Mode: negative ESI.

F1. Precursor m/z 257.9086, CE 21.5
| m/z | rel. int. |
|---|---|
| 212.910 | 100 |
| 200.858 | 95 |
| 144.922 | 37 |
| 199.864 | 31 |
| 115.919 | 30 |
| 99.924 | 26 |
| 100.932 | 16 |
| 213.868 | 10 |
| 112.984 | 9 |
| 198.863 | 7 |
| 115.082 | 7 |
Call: Reads as inorganic or metal-containing ion. RT 3.5 min.

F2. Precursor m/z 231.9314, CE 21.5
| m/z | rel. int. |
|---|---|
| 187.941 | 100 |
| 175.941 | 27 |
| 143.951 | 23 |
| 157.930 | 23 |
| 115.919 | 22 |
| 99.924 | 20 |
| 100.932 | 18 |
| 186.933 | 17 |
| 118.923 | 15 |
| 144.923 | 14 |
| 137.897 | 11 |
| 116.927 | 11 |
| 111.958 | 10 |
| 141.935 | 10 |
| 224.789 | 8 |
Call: Reads as inorganic or metal-containing ion. RT 3.5 min.

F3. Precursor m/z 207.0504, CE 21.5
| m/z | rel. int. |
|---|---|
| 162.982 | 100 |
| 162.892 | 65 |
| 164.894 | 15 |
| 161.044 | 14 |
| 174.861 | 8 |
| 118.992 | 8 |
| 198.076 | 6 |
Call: Reads as inorganic or metal-containing ion. The spectrum may be mixed. RT 3.5 min.

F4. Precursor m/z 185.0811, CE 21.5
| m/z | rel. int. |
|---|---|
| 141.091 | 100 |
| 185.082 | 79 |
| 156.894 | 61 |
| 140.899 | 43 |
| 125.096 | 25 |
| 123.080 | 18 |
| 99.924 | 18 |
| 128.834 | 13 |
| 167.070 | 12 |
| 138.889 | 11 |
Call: Mass differences fit H2O to 167.070, CO2 to 141.091. No formula scored well. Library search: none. RT 3.5 min.

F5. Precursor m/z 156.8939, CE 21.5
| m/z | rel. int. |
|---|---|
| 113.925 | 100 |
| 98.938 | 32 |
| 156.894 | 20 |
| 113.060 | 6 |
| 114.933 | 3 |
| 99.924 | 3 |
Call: Reads as inorganic or metal-containing ion. The spectrum may be mixed. RT 3.5 min.

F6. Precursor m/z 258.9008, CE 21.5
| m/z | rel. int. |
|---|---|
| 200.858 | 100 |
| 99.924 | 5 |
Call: Reads as inorganic or metal-containing ion. This scan alone may not settle the call. RT 3.5 min.

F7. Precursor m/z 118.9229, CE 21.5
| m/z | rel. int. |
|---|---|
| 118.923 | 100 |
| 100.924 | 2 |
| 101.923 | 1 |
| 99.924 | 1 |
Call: Reads as inorganic or metal-containing ion. RT 3.5 min.

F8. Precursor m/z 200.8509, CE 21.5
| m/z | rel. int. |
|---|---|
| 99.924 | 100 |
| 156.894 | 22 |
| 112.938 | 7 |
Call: Reads as inorganic or metal-containing ion. This scan alone may not settle the call. The spectrum may be mixed. RT 3.5 min.

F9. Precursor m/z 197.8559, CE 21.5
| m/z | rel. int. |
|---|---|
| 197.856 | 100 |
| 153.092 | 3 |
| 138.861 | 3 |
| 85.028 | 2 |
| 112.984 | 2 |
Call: Reads as inorganic or metal-containing ion. This scan alone may not settle the call. RT 3.5 min.

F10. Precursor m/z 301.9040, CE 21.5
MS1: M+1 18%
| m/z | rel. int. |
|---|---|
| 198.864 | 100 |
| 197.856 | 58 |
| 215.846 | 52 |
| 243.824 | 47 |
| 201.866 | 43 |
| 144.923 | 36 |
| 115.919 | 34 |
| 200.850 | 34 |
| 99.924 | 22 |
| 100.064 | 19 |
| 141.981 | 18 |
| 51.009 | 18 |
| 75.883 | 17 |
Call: Reads as inorganic or metal-containing ion. RT 3.5 min.

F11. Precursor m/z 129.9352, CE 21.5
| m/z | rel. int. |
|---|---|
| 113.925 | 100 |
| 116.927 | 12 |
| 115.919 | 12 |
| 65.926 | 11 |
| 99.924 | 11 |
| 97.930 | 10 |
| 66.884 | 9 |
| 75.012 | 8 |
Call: Reads as inorganic or metal-containing ion. RT 3.5 min.

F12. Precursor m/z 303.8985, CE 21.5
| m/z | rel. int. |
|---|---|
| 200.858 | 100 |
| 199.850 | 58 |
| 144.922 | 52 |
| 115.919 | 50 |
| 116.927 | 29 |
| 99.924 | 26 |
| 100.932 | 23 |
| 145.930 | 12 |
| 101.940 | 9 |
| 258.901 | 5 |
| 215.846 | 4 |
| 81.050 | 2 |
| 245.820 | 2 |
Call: Reads as inorganic or metal-containing ion. RT 3.5 min.

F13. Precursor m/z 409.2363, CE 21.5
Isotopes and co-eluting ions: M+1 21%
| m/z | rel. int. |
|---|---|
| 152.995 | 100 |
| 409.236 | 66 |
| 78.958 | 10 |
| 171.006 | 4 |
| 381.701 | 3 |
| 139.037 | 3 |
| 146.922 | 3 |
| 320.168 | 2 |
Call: Ion C19H38O7P-, likely [M-H]- of C19H39O7P; structure open. RT 3.5 min.

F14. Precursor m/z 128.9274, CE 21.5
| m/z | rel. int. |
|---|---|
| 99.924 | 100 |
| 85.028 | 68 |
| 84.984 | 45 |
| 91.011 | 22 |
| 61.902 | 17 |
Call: Reads as inorganic or metal-containing ion. The spectrum may be mixed. RT 3.5 min.

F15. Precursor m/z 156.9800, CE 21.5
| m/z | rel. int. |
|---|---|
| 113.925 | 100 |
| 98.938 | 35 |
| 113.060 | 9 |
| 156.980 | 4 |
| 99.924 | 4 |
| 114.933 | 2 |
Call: Reads as inorganic or metal-containing ion. RT 3.6 min.

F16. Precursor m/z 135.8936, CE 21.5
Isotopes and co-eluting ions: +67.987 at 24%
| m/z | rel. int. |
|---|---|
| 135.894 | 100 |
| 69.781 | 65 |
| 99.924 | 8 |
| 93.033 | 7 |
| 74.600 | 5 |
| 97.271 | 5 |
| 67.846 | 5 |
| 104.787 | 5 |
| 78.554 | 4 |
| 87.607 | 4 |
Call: Reads as inorganic or metal-containing ion. This scan alone may not settle the call. RT 3.6 min.

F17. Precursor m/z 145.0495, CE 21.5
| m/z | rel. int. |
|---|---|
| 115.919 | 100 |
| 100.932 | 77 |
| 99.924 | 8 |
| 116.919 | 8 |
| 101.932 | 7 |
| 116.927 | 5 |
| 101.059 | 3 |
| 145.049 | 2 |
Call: Reads as inorganic or metal-containing ion. The spectrum may be mixed. RT 3.6 min.

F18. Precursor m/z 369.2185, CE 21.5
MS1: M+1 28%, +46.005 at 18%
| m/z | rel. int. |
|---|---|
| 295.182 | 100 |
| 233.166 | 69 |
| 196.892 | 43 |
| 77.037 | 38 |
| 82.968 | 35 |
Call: Best ion formula, uncertain: C22H29N2O3-. RT 3.6 min.
Peaks: m/z 233.166 C14H21N2O-; m/z 295.182 C19H23N2O- loss of C3H6O2

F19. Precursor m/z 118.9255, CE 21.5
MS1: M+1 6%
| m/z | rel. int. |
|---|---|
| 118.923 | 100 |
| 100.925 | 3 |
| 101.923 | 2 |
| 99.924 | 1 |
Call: Reads as inorganic or metal-containing ion. RT 3.6 min.

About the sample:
Sample origin: Solanum lycopersicum
MS platform: Thermo Q Exactive Plus Orbitrap
Preparation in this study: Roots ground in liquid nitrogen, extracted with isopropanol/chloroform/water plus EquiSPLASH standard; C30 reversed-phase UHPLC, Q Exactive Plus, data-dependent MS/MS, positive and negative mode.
Run details: strain: Moneymaker; method: C30 reversed phase, negative mode; treatment: hypoxia (48 h waterlogging); material: roots; extract: isopropanol/chloroform/methanol lipid extraction
Project: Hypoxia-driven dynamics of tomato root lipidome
